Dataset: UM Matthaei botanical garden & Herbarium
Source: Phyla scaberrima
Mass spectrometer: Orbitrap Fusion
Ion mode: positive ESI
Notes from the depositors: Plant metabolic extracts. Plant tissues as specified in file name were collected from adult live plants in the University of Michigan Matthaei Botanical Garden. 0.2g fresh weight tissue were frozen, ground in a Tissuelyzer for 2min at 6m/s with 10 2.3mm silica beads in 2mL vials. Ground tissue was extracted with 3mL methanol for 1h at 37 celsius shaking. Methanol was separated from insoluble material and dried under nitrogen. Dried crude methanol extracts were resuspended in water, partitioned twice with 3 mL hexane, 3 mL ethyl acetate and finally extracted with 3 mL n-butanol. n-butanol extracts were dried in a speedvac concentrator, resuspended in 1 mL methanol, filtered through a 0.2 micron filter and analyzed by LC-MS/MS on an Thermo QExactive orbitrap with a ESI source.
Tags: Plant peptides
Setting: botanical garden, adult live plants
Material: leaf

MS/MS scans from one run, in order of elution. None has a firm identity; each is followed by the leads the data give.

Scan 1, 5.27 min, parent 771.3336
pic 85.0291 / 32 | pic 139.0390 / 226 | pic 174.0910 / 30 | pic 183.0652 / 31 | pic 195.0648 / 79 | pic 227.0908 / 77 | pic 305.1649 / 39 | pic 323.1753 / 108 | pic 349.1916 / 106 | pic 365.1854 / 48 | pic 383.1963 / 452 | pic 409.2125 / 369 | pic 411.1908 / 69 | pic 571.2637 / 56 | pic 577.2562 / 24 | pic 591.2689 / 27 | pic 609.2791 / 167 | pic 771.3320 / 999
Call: Ion formula probably C39H51N2O14+.
Fragment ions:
  m/z 85.0291 C4H5O2+
  m/z 139.0390 C7H7O3+
  m/z 174.0910 C11H12NO+
  m/z 183.0652 C9H11O4+
  m/z 195.0648 C10H11O4+
  m/z 227.0908 C11H15O5+
  m/z 305.1649 C20H21N2O+
  m/z 323.1753 C20H23N2O2+
  m/z 349.1916 C22H25N2O2+
  m/z 365.1854 C22H25N2O3+
  m/z 383.1963 C22H27N2O4+
  m/z 409.2125 C24H29N2O4+
  m/z 411.1908 C23H27N2O5+
  m/z 571.2637 C30H39N2O9+
  m/z 577.2562 C32H37N2O8+
  m/z 591.2689 C33H39N2O8+
  m/z 609.2791 C30H43NO12+•
  m/z 771.3320 C39H51N2O14+ precursor

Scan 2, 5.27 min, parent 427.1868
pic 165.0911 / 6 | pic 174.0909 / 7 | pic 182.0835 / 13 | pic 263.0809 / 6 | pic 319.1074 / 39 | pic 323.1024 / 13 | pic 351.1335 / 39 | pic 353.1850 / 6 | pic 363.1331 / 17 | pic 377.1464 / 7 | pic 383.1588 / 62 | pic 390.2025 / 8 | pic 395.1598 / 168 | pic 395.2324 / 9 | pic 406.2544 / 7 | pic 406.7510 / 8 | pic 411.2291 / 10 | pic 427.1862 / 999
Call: Ion formula probably C23H27N2O6+. A better scan would help confirm this.
Fragment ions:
  m/z 174.0909 C11H12NO+
  m/z 323.1024 C18H15N2O4+
  m/z 351.1335 C20H19N2O4+
  m/z 395.1598 C22H23N2O5+
  m/z 427.1862 C23H27N2O6+ precursor

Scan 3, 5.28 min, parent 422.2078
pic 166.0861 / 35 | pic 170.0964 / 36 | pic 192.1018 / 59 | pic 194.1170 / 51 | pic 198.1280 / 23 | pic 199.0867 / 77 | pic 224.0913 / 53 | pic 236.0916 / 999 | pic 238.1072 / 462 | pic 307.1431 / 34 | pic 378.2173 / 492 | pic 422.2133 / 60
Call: Likely formula C24H27N3O4 ([M+H]+, ion C24H28N3O4+).
Fragment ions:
  m/z 192.1018 C11H14NO2+
  m/z 194.1170 C11H16NO2+
  m/z 199.0867 C12H11N2O+
  m/z 224.0913 C11H14NO4+
  m/z 236.0916 C12H14NO4+
  m/z 238.1072 C12H16NO4+
  m/z 378.2173 C23H28N3O2+

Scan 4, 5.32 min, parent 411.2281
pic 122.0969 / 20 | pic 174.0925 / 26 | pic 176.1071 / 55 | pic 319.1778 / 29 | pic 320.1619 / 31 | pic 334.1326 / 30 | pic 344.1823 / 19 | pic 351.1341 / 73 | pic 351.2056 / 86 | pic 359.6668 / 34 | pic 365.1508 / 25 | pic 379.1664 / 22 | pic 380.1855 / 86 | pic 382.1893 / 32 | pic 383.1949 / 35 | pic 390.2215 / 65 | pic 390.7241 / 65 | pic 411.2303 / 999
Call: Composition C24H31N2O4+; not identified further. A better scan would help confirm this.

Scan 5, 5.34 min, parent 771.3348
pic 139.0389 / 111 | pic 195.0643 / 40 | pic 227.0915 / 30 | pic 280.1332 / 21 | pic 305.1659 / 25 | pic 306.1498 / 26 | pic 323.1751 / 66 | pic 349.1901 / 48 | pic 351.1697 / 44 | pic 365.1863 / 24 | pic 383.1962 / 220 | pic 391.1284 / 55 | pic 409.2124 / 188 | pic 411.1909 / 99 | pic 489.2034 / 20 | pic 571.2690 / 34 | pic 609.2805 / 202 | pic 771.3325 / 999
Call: Ion formula probably C39H51N2O14+.
Fragment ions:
  m/z 139.0389 C7H7O3+
  m/z 227.0915 C11H15O5+
  m/z 280.1332 C18H18NO2+
  m/z 305.1659 C20H21N2O+
  m/z 306.1498 C20H20NO2+
  m/z 323.1751 C20H23N2O2+
  m/z 351.1697 C21H23N2O3+
  m/z 365.1863 C22H25N2O3+
  m/z 383.1962 C22H27N2O4+
  m/z 391.1284 C22H19N2O5+
  m/z 409.2124 C24H29N2O4+
  m/z 411.1909 C23H27N2O5+
  m/z 489.2034 C28H29N2O6+
  m/z 571.2690 C35H39O7+
  m/z 609.2805 C33H41N2O9+
  m/z 771.3325 C39H51N2O14+ precursor

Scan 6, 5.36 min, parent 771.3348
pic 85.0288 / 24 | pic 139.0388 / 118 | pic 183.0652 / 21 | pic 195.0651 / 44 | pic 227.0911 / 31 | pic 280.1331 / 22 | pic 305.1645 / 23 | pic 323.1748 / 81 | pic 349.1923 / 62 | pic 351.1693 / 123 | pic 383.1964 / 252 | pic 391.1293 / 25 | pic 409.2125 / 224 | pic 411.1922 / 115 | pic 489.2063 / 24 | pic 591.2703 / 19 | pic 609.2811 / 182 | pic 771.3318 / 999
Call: Ion formula probably C39H51N2O14+.
Fragment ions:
  m/z 85.0288 C4H5O2+
  m/z 139.0388 C7H7O3+
  m/z 183.0652 C9H11O4+
  m/z 195.0651 C10H11O4+
  m/z 227.0911 C11H15O5+
  m/z 280.1331 C18H18NO2+
  m/z 305.1645 C20H21N2O+
  m/z 323.1748 C20H23N2O2+
  m/z 383.1964 C22H27N2O4+
  m/z 391.1293 C22H19N2O5+
  m/z 409.2125 C24H29N2O4+
  m/z 411.1922 C23H27N2O5+
  m/z 591.2703 C33H39N2O8+
  m/z 609.2811 C33H41N2O9+
  m/z 771.3318 C39H51N2O14+ precursor

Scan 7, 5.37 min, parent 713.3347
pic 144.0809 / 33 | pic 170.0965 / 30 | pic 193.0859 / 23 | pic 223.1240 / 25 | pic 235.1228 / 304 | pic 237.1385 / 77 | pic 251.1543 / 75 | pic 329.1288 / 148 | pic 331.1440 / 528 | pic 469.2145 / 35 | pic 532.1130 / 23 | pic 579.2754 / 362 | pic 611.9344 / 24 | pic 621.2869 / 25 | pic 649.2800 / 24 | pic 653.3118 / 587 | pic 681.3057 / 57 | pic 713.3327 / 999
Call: Fragments with one fitting formula: 170.0965 C12H12N+, 144.0809 C10H10N+. Ranked ion formulas (unconfirmed): C30H53N2O17+ (score 0.20, explains 82%). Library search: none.

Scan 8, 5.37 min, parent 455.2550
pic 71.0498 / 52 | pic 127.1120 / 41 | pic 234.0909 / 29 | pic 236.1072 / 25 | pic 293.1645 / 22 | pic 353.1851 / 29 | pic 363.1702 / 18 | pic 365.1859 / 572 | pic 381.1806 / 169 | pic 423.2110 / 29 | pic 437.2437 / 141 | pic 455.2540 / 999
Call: Ion formula probably C26H35N2O5+.
Fragment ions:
  m/z 71.0498 C4H7O+
  m/z 127.1120 C8H15O+
  m/z 234.0909 C16H12NO+
  m/z 236.1072 C16H14NO+
  m/z 365.1859 C22H25N2O3+
  m/z 381.1806 C22H25N2O4+
  m/z 437.2437 C26H33N2O4+
  m/z 455.2540 C26H35N2O5+ precursor

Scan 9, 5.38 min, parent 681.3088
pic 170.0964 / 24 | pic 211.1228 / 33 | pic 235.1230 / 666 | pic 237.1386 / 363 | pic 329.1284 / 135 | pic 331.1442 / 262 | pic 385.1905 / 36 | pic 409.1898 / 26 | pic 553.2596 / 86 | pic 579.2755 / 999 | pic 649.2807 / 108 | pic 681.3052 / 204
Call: Ion formula probably C32H50NaO14+. A better scan would help confirm this.

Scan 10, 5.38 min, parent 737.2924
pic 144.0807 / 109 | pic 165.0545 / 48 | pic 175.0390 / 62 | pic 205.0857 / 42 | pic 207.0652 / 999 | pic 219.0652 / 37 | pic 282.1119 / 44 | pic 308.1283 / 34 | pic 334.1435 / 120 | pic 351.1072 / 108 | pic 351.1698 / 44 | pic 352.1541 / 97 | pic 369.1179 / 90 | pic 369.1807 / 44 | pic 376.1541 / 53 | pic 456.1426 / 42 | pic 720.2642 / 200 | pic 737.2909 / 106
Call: Ion formula probably C38H45N2O13+. Another ion of the same compound would help confirm this.
Fragment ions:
  m/z 144.0807 C10H10N+
  m/z 165.0545 C9H9O3+
  m/z 175.0390 C10H7O3+
  m/z 205.0857 C12H13O3+
  m/z 207.0652 C11H11O4+
  m/z 282.1119 C17H16NO3+
  m/z 334.1435 C21H20NO3+
  m/z 351.1072 C17H19O8+
  m/z 351.1698 C21H23N2O3+
  m/z 352.1541 C21H22NO4+
  m/z 369.1179 C17H21O9+
  m/z 369.1807 C21H25N2O4+
  m/z 376.1541 C23H22NO4+
  m/z 720.2642 C38H42NO13+
  m/z 737.2909 C38H45N2O13+ precursor

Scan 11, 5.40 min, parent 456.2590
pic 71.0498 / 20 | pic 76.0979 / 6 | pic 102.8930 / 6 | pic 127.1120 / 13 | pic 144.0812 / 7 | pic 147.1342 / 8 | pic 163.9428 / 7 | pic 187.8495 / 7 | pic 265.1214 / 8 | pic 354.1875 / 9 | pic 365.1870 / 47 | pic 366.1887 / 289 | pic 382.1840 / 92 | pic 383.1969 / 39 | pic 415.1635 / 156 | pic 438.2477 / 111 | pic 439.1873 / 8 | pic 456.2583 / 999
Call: Ion formula probably C26H35N2O5+. The selected precursor is its M+1 isotope peak.

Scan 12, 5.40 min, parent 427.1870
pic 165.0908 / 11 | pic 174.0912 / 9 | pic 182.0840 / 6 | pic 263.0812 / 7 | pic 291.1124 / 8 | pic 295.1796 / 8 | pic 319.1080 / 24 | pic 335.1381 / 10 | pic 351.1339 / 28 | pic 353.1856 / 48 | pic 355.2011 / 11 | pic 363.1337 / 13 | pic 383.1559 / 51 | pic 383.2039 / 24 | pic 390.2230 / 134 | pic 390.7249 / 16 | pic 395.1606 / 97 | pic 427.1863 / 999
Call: Ion formula probably C23H27N2O6+. A better scan would help confirm this.

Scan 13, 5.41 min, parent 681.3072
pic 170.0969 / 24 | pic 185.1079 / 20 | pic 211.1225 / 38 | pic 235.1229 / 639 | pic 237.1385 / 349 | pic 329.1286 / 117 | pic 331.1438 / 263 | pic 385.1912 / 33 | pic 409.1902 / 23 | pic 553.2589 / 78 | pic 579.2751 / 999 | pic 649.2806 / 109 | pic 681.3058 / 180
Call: Ion formula probably C32H50NaO14+. A better scan would help confirm this.

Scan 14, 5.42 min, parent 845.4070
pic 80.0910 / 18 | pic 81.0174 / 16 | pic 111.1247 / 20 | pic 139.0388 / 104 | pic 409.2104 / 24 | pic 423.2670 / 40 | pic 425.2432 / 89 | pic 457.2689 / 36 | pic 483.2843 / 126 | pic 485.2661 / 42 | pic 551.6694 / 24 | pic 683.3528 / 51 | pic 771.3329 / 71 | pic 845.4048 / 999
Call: Neutral losses: C6H10O5 to 683.3528. Fragments with one fitting formula: 139.0388 C7H7O3+. No confident formula. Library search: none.

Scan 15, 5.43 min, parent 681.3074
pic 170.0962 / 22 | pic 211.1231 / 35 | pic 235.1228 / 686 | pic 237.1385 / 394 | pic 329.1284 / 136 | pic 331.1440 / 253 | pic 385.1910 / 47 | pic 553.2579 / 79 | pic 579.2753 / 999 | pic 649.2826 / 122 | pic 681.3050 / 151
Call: Composition C32H50NaO14+; not identified further. A better scan would help confirm this.
